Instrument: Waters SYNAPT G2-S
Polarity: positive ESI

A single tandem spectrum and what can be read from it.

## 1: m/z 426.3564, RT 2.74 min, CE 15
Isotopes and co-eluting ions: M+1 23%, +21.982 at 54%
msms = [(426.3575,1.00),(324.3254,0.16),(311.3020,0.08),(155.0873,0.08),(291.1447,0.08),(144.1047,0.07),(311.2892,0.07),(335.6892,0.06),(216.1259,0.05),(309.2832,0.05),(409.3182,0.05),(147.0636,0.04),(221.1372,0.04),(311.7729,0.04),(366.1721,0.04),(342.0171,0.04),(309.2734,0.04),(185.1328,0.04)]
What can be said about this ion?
Best ion formula, uncertain: C25H48NO4+.
